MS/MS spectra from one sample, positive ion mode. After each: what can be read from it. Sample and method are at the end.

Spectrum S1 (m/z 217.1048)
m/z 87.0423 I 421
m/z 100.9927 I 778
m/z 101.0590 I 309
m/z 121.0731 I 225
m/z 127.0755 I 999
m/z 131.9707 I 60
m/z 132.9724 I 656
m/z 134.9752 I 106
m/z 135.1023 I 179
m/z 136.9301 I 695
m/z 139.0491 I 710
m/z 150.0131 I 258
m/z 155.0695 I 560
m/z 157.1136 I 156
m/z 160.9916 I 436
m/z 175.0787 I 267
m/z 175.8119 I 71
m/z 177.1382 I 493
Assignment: Fragments with one fitting formula: 135.1023 C6H15O3+. Elutes at 12.1 min.

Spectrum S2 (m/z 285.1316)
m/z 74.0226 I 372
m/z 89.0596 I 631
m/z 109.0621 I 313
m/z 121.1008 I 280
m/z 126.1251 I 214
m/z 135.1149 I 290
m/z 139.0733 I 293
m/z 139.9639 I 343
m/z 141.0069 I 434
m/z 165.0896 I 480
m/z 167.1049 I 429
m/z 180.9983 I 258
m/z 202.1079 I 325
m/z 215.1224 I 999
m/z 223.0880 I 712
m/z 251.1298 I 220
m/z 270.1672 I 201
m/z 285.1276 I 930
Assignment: Neutral losses: C6H10O4 to 139.0733. Fragments with one fitting formula: 121.1008 C9H13+, 89.0596 C4H9O2+. Elutes at 12.3 min.

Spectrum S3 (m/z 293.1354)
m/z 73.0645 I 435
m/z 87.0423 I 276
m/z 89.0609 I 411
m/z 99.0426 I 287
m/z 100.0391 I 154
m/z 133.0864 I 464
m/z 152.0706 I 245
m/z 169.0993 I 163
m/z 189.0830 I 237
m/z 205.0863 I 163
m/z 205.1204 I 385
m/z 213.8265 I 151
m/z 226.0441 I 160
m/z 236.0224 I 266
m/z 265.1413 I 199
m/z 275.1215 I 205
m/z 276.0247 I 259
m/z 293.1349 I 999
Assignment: Neutral losses: CO to 265.1413. Fragments with one fitting formula: 133.0864 C6H13O3+, 100.0391 C4H6NO2+. Elutes at 12.0 min.

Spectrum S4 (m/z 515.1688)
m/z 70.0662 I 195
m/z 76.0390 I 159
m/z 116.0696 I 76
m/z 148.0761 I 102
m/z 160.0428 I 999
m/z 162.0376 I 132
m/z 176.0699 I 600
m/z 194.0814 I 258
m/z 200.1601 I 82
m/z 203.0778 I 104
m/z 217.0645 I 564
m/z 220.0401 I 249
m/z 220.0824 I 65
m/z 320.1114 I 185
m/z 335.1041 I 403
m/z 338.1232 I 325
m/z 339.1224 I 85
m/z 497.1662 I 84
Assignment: Neutral losses: C6H12O6 to 335.1041. Fragments with one fitting formula: 116.0696 C5H10NO2+, 76.0390 C2H6NO2+. Candidate ion formulas, none certain: C22H31N2O10S+, score 0.11. Elutes at 11.9 min.

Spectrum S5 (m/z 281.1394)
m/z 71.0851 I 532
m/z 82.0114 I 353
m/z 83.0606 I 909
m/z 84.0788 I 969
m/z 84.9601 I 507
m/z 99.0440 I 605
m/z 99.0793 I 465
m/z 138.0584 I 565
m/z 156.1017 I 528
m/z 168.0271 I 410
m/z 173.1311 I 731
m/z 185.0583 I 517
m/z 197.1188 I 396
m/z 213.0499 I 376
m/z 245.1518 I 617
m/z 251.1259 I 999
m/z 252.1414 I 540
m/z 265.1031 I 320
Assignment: Fragments with one fitting formula: 83.0606 C4H7N2+, 71.0851 C5H11+. Elutes at 12.0 min.

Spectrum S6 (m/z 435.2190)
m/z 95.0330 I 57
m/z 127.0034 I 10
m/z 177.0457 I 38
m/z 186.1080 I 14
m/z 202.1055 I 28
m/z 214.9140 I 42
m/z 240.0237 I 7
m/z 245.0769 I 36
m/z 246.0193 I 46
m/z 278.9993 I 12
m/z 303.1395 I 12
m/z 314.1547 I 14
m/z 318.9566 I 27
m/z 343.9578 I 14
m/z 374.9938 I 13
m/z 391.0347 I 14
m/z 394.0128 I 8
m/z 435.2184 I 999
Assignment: Best ion formula, uncertain: C18H36NaO10+. Another ion of the same compound would help confirm this. Elutes at 11.8 min.

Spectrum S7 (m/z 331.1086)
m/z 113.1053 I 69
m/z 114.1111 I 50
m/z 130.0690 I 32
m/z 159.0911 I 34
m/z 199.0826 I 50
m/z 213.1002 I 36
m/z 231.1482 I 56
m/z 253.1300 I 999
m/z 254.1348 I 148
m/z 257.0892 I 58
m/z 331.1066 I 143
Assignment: Tentatively benzylpenilloic acid, CC1(C)SC(CNC(=O)Cc2ccccc2)NC1C(=O)O (C15H20N2O3S, [M+Na]+). Another ion of the same compound would help confirm this. Confidence 0.64. Elutes at 12.3 min.
Assigned peaks: 331.1066 C15H20N2NaO3S+ precursor; 257.0892 C12H14N2NaO3+ loss of C3H6S; 253.1300 C14H18N2NaO+ loss of CH2O2S; 231.1482 C14H19N2O+ loss of CHNaO2S

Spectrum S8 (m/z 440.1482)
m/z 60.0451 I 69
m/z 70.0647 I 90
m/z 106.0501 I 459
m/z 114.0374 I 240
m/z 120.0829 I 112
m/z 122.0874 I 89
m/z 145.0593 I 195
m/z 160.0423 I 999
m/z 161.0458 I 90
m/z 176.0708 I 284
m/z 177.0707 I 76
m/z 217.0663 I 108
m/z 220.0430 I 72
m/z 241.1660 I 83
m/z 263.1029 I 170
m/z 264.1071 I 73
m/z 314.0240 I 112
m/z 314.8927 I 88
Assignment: Best ion formula, uncertain: C19H26N3O7S+. Confidence 0.62. Elutes at 12.1 min.
Assigned peaks: 314.0240 C16H10O5S+•; 263.1029 C13H15N2O4+; 220.0430 C11H10NO2S+; 217.0663 C11H11N3S+•; 177.0707 C14H9+; 176.0708 C10H10NO2+; 160.0423 C6H10NO2S+; 114.0374 C5H8NS+; 106.0501 C3H8NO3+; 70.0647 C4H8N+; 60.0451 C2H6NO+
Ranked candidates for C19H25N3O7S [M+H]+: CC1(C)SC(C(NC(=O)Cc2ccccc2)C(=O)NC(CO)C(=O)O)NC1C(=O)O (in silico), p=11%; CC1(C)SC(C(N=C(O)Cc2ccccc2)C(=O)OCC(N)C(=O)O)NC1C(=O)O, p=5%; something else, p=84%

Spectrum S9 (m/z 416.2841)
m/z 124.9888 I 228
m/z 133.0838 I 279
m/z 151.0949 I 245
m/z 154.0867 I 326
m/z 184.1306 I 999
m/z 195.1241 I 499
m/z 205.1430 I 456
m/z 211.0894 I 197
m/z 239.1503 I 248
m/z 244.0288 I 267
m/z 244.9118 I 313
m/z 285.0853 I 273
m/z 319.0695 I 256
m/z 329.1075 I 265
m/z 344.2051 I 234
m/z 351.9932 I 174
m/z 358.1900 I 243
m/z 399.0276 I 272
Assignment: Best ion formula, uncertain: C18H42NO9+. A better scan would help confirm this. Some main peaks are unassigned, so the spectrum may be mixed. Elutes at 12.0 min.

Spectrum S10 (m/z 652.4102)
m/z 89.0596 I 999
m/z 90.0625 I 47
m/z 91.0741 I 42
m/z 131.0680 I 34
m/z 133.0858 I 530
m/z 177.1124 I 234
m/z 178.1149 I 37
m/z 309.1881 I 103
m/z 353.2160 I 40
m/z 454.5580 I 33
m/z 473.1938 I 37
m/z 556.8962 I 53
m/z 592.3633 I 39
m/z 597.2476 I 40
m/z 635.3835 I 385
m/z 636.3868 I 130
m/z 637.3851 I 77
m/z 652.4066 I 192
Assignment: [M+NH4]+ of C28H58O15, probably HO-PEG14-OH, OCCOCCOCCOCCOCCOCCOCCOCCOCCOCCOCCOCCOCCOCCO. A better scan would help confirm this. Confidence 0.78. Elutes at 12.2 min.
Assigned peaks: 652.4066 C28H62NO15+ precursor; 635.3835 C28H59O15+ loss of NH3; 353.2160 C16H33O8+ from *CCOCCOCCOCCOCCOCCOCCOCCO; 177.1124 C8H17O4+ from *CCOCCOCCOCCO; 133.0858 C6H13O3+ from *CCOCCOCCO; 89.0596 C4H9O2+ from *CCOCCO
Ranked candidates for C28H58O15 [M+NH4]+: HO-PEG14-OH, OCCOCCOCCOCCOCCOCCOCCOCCOCCOCCOCCOCCOCCOCCO, p=78%; something else, p=22%

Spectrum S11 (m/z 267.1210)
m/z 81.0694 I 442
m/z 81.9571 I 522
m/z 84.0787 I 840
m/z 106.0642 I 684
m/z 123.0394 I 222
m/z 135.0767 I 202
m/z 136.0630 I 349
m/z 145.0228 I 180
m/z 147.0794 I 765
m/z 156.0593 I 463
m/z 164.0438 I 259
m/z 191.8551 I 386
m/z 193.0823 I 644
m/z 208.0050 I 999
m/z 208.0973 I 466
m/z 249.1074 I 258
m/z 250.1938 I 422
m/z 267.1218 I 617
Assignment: Fragments with one fitting formula: 106.0642 C7H8N+, 81.0694 C6H9+. Elutes at 12.2 min.

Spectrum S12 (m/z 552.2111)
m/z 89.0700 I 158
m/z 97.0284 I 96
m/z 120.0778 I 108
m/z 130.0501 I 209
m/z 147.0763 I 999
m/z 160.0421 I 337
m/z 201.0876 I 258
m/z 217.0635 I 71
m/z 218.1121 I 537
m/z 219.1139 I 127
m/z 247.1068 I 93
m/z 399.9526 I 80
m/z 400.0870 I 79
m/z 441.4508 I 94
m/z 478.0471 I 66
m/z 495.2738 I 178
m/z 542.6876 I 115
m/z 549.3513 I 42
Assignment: Fragments with one fitting formula: 147.0763 C5H11N2O3+, 130.0501 C5H8NO3+, 89.0700 C3H9N2O+. Elutes at 11.8 min.

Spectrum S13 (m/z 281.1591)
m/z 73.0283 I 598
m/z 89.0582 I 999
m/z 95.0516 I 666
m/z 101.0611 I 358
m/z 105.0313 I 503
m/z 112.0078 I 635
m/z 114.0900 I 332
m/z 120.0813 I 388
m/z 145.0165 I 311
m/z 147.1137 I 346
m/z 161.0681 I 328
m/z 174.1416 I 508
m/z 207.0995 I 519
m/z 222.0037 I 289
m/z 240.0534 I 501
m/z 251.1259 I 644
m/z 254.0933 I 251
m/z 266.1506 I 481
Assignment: Fragments with one fitting formula: 73.0283 C3H5O2+. Elutes at 12.1 min.

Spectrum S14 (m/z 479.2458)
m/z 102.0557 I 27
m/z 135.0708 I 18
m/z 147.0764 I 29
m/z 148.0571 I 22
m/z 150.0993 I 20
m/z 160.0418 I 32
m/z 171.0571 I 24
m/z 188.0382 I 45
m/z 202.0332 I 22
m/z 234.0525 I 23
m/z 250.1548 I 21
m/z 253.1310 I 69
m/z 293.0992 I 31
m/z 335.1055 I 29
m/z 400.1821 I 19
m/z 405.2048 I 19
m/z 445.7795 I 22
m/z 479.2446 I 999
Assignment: Fragments with one fitting formula: 147.0764 C5H11N2O3+, 102.0557 C4H8NO2+. Elutes at 12.1 min.

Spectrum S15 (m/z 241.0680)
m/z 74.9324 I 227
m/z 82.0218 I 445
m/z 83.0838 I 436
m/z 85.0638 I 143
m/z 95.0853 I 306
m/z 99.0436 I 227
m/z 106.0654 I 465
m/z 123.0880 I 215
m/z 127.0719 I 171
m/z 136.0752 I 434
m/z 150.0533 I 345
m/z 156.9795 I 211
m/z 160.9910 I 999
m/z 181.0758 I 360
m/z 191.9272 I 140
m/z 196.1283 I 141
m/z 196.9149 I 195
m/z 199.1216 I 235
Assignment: Fragments with one fitting formula: 106.0654 C7H8N+. Elutes at 12.0 min.

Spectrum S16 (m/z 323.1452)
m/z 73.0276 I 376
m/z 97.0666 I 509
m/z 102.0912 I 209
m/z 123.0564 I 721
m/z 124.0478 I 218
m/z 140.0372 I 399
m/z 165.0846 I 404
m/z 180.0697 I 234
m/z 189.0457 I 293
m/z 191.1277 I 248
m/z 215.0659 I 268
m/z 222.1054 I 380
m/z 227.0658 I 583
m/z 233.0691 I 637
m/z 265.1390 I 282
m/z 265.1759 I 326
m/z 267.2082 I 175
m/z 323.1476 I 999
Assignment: Fragments with one fitting formula: 73.0276 C3H5O2+. Elutes at 11.9 min.

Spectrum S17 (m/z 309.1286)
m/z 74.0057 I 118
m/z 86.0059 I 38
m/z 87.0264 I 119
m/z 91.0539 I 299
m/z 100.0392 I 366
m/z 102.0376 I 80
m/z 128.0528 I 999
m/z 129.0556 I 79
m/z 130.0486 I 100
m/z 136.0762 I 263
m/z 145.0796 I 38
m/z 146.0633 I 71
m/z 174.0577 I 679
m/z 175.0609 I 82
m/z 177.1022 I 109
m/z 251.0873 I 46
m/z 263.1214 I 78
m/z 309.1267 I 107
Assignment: [M+H]+ of C15H20N2O3S, probably benzylpenilloic acid, CC1(C)SC(CNC(=O)Cc2ccccc2)NC1C(=O)O. Class: Carboxylic acids and derivatives. Confidence 0.77. Elutes at 12.1 min.
Assigned peaks: 309.1267 C15H21N2O3S+ precursor; 263.1214 C14H19N2OS+ loss of CH2O2; 177.1022 C10H13N2O+; 174.0577 C7H12NO2S+ from *CC1NC(C(=O)O)C(C)(C)S1; 146.0633 C6H12NOS+; 136.0762 C8H10NO+ from *NC(=O)Cc1ccccc1; 128.0528 C6H10NS+; 102.0376 C4H8NS+; 100.0392 C4H6NO2+; 91.0539 C7H7+ benzyl/tropylium; 87.0264 C4H7S+; 74.0057 C2H4NS+
Ranked candidates for C15H20N2O3S [M+H]+: benzylpenilloic acid, CC1(C)SC(CNC(=O)Cc2ccccc2)NC1C(=O)O, p=77%; something else, p=23%

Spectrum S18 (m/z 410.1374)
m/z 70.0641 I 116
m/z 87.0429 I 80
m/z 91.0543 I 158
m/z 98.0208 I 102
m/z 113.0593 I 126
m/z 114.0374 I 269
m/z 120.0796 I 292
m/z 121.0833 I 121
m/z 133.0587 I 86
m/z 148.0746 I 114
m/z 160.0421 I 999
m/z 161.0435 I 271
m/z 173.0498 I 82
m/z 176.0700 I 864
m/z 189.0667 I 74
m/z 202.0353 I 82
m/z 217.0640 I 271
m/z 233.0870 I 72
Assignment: Likely formula C18H23N3O6S ([M+H]+, ion C18H24N3O6S+). Confidence 0.83. Elutes at 12.3 min.
Assigned peaks: 202.0353 C7H8NO6+; 189.0667 C10H9N2O2+; 176.0700 C10H10NO2+; 160.0421 C6H10NO2S+; 148.0746 C9H10NO+; 114.0374 C5H8NS+; 113.0593 C6H9O2+; 91.0543 C7H7+; 70.0641 C4H8N+
Ranked candidates for C18H23N3O6S [M+H]+: CC1(C)SC(C(NC(=O)Cc2ccccc2)C(=O)NCC(=O)O)NC1C(=O)O (in silico), p=13%; something else, p=87%

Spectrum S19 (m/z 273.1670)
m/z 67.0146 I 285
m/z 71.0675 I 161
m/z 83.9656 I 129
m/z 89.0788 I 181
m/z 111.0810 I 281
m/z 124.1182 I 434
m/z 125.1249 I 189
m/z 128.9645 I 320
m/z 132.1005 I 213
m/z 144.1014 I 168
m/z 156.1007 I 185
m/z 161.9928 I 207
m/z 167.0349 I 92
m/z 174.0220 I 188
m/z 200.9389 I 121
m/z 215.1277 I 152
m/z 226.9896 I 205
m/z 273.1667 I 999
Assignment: Unassigned. Elutes at 12.0 min.

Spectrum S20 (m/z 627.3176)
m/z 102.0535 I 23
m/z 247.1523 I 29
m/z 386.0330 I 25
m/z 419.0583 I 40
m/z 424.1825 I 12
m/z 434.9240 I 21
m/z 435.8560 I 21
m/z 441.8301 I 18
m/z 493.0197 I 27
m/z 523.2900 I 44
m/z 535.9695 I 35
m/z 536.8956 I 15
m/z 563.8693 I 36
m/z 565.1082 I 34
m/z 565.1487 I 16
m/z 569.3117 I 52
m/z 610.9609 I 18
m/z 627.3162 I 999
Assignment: Best ion formula, uncertain: C36H43N4O6+. Elutes at 11.9 min.

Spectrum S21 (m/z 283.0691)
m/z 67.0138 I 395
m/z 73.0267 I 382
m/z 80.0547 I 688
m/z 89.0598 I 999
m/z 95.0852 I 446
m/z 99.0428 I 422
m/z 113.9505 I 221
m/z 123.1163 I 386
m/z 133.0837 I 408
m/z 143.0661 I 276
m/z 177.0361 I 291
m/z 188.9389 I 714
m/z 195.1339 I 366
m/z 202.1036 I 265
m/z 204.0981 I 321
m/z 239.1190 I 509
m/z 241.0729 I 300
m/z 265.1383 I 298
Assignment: Fragments with one fitting formula: 89.0598 C4H9O2+. Elutes at 11.8 min.

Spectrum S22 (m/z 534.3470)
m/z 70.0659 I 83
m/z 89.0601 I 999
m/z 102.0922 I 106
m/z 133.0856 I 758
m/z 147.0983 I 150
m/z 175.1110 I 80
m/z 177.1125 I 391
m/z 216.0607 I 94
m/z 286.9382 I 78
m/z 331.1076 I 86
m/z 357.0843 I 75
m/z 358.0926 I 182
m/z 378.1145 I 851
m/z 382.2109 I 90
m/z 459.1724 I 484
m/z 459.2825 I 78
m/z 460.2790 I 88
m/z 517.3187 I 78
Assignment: Likely formula C23H48O12 ([M+NH4]+, ion C23H52NO12+). Confidence 0.75. Elutes at 12.1 min.
Assigned peaks: 517.3187 C23H49O12+ loss of NH3; 177.1125 C8H17O4+; 175.1110 C12H15O+; 133.0856 C6H13O3+; 89.0601 C4H9O2+
Ranked candidates for C23H48O12 [M+NH4]+: COCCOCCOCCOCCOCCOCCOCCOCCOCCOCCOCCO, p=30%; OCCOCCOCCOCCCOCCOCCOCCOCCOCCOCCOCCO (in silico), p=6%; OCCCOCCOCCOCCOCCOCCOCCOCCOCCOCCOCCO, p=4%; something else, p=60%

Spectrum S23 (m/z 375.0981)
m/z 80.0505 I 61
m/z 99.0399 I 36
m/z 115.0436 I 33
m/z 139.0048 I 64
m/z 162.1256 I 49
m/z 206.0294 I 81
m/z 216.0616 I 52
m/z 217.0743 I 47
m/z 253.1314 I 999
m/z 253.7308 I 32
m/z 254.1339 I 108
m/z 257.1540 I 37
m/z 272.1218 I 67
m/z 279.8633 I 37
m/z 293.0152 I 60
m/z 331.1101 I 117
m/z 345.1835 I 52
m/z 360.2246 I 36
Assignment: Likely formula C16H20N2O5S ([M+Na]+, ion C16H20N2NaO5S+). Another ion of the same compound would help confirm this. Confidence 0.75. Elutes at 12.2 min.
Assigned peaks: 331.1101 C15H20N2NaO3S+ loss of CO2; 253.1314 C14H18N2NaO+

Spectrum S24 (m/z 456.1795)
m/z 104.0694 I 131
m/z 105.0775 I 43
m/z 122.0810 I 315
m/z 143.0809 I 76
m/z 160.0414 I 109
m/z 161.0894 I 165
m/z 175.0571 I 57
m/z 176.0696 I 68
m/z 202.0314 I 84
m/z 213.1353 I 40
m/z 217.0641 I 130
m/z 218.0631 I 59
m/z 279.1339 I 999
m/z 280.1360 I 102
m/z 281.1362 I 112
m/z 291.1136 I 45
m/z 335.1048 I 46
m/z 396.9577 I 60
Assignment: Fragments with one fitting formula: 143.0809 C6H11N2O2+, 122.0810 C4H12NO3+. Elutes at 11.9 min.

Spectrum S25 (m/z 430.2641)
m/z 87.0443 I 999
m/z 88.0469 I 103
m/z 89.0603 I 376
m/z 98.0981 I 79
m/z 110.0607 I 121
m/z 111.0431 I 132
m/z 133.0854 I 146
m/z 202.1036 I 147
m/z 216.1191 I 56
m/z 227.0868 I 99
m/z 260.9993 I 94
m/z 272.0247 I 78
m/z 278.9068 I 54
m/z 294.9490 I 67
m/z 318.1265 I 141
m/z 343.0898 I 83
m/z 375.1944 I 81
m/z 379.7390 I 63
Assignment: Likely formula C18H36O10 ([M+NH4]+, ion C18H40NO10+). A better scan would help confirm this. Confidence 0.89. Elutes at 11.9 min.
Assigned peaks: 133.0854 C6H13O3+; 111.0431 C6H7O2+; 89.0603 C4H9O2+; 87.0443 C4H7O2+
Ranked candidates for C18H36O10 [M+NH4]+: CC(=O)OCCOCCOCCOCCOCCOCCOCCOCCO (in silico), p=15%; OCCOCCOCCOC=COCCOCCOCCOCCOCCO, p=3%; something else, p=82%

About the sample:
Source: Homo sapiens
Instrument: 6540 Q-TOF LC/MS
This injection: material: MAIT cells (CD161+ TCR Va7.2+), intracellular extract; time: 16 h; treatment: IL-12/IL-18 plus anti-CD3/CD28
Data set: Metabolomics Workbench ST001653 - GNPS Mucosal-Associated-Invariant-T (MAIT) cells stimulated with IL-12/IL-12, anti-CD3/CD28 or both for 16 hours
